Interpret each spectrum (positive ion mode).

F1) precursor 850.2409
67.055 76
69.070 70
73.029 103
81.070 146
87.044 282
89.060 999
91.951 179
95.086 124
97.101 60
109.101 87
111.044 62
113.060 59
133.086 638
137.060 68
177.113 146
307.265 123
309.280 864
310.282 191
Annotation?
Low-mass fragments fit 109.101 C8H13+, 97.101 C7H13+, 95.086 C7H11+, 89.060 C4H9O2+, 87.044 C4H7O2+, 81.070 C6H9+, 73.029 C3H5O2+, 69.070 C5H9+, 67.055 C5H7+. Possible markers: 89.060 (polyethylene glycol unit). The spectrum may be mixed. Elutes at 6.1 min. Energy setting: 27.5.

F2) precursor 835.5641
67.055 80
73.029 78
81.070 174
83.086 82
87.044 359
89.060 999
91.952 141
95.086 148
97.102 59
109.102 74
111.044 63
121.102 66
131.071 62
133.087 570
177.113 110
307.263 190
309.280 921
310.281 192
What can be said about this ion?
Low-mass fragments fit 121.102 C9H13+, 109.102 C8H13+, 97.102 C7H13+, 95.086 C7H11+, 89.060 C4H9O2+, 87.044 C4H7O2+, 83.086 C6H11+, 81.070 C6H9+, 73.029 C3H5O2+, 67.055 C5H7+. Possible markers: 89.060 (polyethylene glycol unit). The spectrum may be mixed. Elutes at 6.1 min. Energy setting: 27.5.

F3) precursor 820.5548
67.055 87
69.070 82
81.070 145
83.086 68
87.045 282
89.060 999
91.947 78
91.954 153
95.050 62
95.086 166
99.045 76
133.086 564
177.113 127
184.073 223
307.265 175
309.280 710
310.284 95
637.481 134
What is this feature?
Low-mass fragments fit 95.086 C7H11+, 89.060 C4H9O2+, 87.045 C4H7O2+, 83.086 C6H11+, 81.070 C6H9+, 69.070 C5H9+, 67.055 C5H7+. Possible markers: 89.060 (polyethylene glycol unit). The spectrum may be mixed. Elutes at 6.1 min. Energy setting: 27.5.

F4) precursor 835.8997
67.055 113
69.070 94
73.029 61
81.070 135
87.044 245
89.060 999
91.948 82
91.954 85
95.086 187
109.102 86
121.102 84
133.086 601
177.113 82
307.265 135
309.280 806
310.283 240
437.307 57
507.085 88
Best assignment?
Low-mass fragments fit 121.102 C9H13+, 109.102 C8H13+, 95.086 C7H11+, 89.060 C4H9O2+, 87.044 C4H7O2+, 81.070 C6H9+, 73.029 C3H5O2+, 69.070 C5H9+, 67.055 C5H7+. Possible markers: 89.060 (polyethylene glycol unit). The spectrum may be mixed. Elutes at 6.1 min. Energy setting: 27.5.

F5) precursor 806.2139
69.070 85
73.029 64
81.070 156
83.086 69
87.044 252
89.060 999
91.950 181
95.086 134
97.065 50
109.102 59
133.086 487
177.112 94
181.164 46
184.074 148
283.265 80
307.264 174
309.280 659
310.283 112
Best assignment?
Low-mass fragments fit 109.102 C8H13+, 95.086 C7H11+, 89.060 C4H9O2+, 87.044 C4H7O2+, 83.086 C6H11+, 81.070 C6H9+, 73.029 C3H5O2+, 69.070 C5H9+. Possible markers: 89.060 (polyethylene glycol unit). The spectrum may be mixed. Elutes at 6.1 min. Energy setting: 27.5.

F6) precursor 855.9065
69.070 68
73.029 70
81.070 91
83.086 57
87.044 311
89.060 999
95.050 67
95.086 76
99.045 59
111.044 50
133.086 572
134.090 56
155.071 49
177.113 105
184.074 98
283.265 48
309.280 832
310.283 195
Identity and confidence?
Low-mass fragments fit 95.086 C7H11+, 89.060 C4H9O2+, 87.044 C4H7O2+, 83.086 C6H11+, 81.070 C6H9+, 73.029 C3H5O2+, 69.070 C5H9+. Possible markers: 89.060 (polyethylene glycol unit). The spectrum may be mixed. Elutes at 6.1 min. Energy setting: 27.5.

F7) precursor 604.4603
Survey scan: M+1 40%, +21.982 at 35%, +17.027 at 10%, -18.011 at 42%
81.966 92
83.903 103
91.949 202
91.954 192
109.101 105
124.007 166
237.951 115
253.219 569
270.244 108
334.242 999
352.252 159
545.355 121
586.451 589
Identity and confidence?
C33H66NO6S+; most likely C33H65NO6S as [M+H]+. No structure assigned. Class: Fatty Acyls. Elutes at 6.1 min. Energy setting: 27.5.
Peak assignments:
- 109.101 C8H13+
- 124.007 C2H6NO3S+
- 253.219 C16H29O2+
- 270.244 C16H32NO2+
- 334.242 C17H36NO3S+
- 352.252 C17H38NO4S+
- 586.451 C33H64NO5S+ loss of H2O

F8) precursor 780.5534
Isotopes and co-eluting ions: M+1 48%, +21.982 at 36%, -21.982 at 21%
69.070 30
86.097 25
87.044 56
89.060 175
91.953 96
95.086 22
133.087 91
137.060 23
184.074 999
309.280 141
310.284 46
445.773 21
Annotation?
Best ion formula, uncertain: C42H80NNaO8P+. Class: Glycerophospholipids. Elutes at 6.1 min. Energy setting: 27.5.
Peak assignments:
- 87.044 C4H7O2+
- 309.280 C20H37O2+

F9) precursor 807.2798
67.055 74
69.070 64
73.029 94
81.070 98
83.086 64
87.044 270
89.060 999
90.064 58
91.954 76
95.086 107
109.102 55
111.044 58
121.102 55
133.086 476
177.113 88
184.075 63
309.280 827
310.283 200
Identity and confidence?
Low-mass fragments fit 121.102 C9H13+, 109.102 C8H13+, 95.086 C7H11+, 89.060 C4H9O2+, 87.044 C4H7O2+, 83.086 C6H11+, 81.070 C6H9+, 73.029 C3H5O2+, 69.070 C5H9+, 67.055 C5H7+. Possible markers: 89.060 (polyethylene glycol unit). The spectrum may be mixed. Elutes at 6.1 min. Energy setting: 27.5.

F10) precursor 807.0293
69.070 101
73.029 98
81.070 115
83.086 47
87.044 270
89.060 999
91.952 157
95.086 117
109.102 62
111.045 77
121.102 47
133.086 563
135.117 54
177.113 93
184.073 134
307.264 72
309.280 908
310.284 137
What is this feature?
Low-mass fragments fit 135.117 C10H15+, 109.102 C8H13+, 95.086 C7H11+, 89.060 C4H9O2+, 87.044 C4H7O2+, 81.070 C6H9+, 73.029 C3H5O2+, 69.070 C5H9+. Possible markers: 89.060 (polyethylene glycol unit). The spectrum may be mixed. Elutes at 6.1 min. Energy setting: 27.5.

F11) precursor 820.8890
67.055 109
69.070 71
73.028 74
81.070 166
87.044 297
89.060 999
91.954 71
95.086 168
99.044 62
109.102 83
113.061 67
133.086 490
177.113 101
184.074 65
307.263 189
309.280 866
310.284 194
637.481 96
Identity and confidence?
Low-mass fragments fit 109.102 C8H13+, 95.086 C7H11+, 89.060 C4H9O2+, 87.044 C4H7O2+, 81.070 C6H9+, 73.028 C3H5O2+, 69.070 C5H9+, 67.055 C5H7+. Possible markers: 89.060 (polyethylene glycol unit). The spectrum may be mixed. Elutes at 6.2 min. Energy setting: 27.5.

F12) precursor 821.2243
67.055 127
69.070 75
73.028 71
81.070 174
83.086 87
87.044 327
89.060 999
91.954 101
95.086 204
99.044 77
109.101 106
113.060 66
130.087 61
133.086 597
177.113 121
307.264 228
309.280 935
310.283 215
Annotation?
Low-mass fragments fit 109.101 C8H13+, 95.086 C7H11+, 89.060 C4H9O2+, 87.044 C4H7O2+, 83.086 C6H11+, 81.070 C6H9+, 73.028 C3H5O2+, 69.070 C5H9+, 67.055 C5H7+. Possible markers: 89.060 (polyethylene glycol unit). The spectrum may be mixed. Elutes at 6.2 min. Energy setting: 27.5.

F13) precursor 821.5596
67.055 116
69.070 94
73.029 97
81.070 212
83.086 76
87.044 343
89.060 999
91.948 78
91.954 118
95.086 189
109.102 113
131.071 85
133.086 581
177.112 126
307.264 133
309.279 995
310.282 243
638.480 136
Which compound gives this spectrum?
Low-mass fragments fit 109.102 C8H13+, 95.086 C7H11+, 89.060 C4H9O2+, 87.044 C4H7O2+, 83.086 C6H11+, 81.070 C6H9+, 73.029 C3H5O2+, 69.070 C5H9+, 67.055 C5H7+. Possible markers: 89.060 (polyethylene glycol unit). The spectrum may be mixed. Elutes at 6.2 min. Energy setting: 27.5.

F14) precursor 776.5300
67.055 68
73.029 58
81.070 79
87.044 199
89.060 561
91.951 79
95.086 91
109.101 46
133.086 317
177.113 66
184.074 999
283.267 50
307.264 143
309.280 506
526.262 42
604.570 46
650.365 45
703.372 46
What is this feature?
Low-mass fragments fit 95.086 C7H11+, 89.060 C4H9O2+, 87.044 C4H7O2+, 81.070 C6H9+, 73.029 C3H5O2+, 67.055 C5H7+. Possible markers: 89.060 (polyethylene glycol unit). The spectrum may be mixed. Elutes at 6.2 min. Energy setting: 27.5.

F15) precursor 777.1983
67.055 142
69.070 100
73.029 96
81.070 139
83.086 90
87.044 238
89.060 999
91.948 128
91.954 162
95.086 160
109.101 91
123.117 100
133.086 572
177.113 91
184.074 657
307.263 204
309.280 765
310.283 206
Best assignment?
Low-mass fragments fit 123.117 C9H15+, 109.101 C8H13+, 95.086 C7H11+, 89.060 C4H9O2+, 87.044 C4H7O2+, 83.086 C6H11+, 81.070 C6H9+, 73.029 C3H5O2+, 69.070 C5H9+, 67.055 C5H7+. Possible markers: 89.060 (polyethylene glycol unit). The spectrum may be mixed. Elutes at 6.2 min. Energy setting: 27.5.

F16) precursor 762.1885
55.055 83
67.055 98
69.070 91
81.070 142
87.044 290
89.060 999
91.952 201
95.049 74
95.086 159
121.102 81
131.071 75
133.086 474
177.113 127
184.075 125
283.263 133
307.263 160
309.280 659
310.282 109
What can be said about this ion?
Low-mass fragments fit 121.102 C9H13+, 95.086 C7H11+, 89.060 C4H9O2+, 87.044 C4H7O2+, 81.070 C6H9+, 69.070 C5H9+, 67.055 C5H7+, 55.055 C4H7+. Possible markers: 89.060 (polyethylene glycol unit). The spectrum may be mixed. Elutes at 6.2 min. Energy setting: 27.5.

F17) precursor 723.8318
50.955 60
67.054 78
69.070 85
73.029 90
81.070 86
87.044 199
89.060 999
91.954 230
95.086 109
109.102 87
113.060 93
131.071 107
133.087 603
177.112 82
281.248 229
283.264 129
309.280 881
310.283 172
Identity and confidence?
Low-mass fragments fit 109.102 C8H13+, 95.086 C7H11+, 89.060 C4H9O2+, 87.044 C4H7O2+, 81.070 C6H9+, 73.029 C3H5O2+, 69.070 C5H9+, 67.054 C5H7+. Possible markers: 89.060 (polyethylene glycol unit). The spectrum may be mixed. Elutes at 6.2 min. Energy setting: 27.5.

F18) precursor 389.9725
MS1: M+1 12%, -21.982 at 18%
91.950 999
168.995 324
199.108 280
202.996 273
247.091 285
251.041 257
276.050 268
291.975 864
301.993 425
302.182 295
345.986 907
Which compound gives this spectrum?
Likely inorganic or metal-containing ion. Elutes at 6.2 min. Energy setting: 27.5.

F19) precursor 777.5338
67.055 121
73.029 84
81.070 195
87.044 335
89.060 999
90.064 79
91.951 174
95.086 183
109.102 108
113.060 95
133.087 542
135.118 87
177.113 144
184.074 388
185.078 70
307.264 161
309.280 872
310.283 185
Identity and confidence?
Low-mass fragments fit 135.118 C10H15+, 109.102 C8H13+, 95.086 C7H11+, 89.060 C4H9O2+, 87.044 C4H7O2+, 81.070 C6H9+, 73.029 C3H5O2+, 67.055 C5H7+. Possible markers: 89.060 (polyethylene glycol unit). The spectrum may be mixed. Elutes at 6.3 min. Energy setting: 27.5.

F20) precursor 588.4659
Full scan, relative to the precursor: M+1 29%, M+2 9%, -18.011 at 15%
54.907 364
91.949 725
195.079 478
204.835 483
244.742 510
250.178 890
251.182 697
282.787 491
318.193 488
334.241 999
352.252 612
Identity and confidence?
Ion formula C33H66NO5S+; adduct and structure open. A better scan would help confirm this. Elutes at 6.3 min. Energy setting: 27.5.

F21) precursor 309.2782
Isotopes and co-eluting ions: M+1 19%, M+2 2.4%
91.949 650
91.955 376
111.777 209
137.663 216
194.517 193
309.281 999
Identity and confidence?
Best ion formula, uncertain: C20H37O2+. Possibly formed in the source. Much of the strong signal is not assigned to this ion. Elutes at 6.4 min. Energy setting: 27.5.

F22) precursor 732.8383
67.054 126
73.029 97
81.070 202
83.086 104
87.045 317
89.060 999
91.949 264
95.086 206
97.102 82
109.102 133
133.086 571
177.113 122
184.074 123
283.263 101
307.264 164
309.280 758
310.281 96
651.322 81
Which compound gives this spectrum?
Low-mass fragments fit 109.102 C8H13+, 97.102 C7H13+, 95.086 C7H11+, 89.060 C4H9O2+, 87.045 C4H7O2+, 83.086 C6H11+, 81.070 C6H9+, 73.029 C3H5O2+, 67.054 C5H7+. Possible markers: 89.060 (polyethylene glycol unit). The spectrum may be mixed. Elutes at 6.4 min. Energy setting: 27.5.

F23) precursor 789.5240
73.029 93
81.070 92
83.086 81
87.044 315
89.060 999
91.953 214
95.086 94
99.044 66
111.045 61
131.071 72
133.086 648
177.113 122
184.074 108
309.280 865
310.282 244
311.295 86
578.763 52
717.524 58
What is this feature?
Low-mass fragments fit 95.086 C7H11+, 89.060 C4H9O2+, 87.044 C4H7O2+, 83.086 C6H11+, 81.070 C6H9+, 73.029 C3H5O2+. Possible markers: 89.060 (polyethylene glycol unit). The spectrum may be mixed. Elutes at 6.4 min. Energy setting: 27.5.

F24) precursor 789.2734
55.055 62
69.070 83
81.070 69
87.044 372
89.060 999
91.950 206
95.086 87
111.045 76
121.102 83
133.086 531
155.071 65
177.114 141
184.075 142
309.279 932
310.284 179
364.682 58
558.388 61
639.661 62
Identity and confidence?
Low-mass fragments fit 121.102 C9H13+, 95.086 C7H11+, 89.060 C4H9O2+, 87.044 C4H7O2+, 81.070 C6H9+, 69.070 C5H9+, 55.055 C4H7+. Possible markers: 89.060 (polyethylene glycol unit). The spectrum may be mixed. Elutes at 6.4 min. Energy setting: 27.5.

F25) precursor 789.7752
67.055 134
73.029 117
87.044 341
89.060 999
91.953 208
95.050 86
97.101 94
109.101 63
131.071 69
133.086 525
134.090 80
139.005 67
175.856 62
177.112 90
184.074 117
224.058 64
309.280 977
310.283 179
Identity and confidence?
Low-mass fragments fit 109.101 C8H13+, 97.101 C7H13+, 89.060 C4H9O2+, 87.044 C4H7O2+, 73.029 C3H5O2+, 67.055 C5H7+. Possible markers: 89.060 (polyethylene glycol unit). The spectrum may be mixed. Elutes at 6.4 min. Energy setting: 27.5.

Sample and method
Source: Mus musculus
MS platform: Thermo Q Exactive Orbitrap
Treatment: vehicle
Material: blood plasma
Medium: control diet
Run details: diet: ctrl; chromatography: Reversed phase; Thermo Acclaim C30 (150 x 2.1mm,3um); sample source: Plasma
Study: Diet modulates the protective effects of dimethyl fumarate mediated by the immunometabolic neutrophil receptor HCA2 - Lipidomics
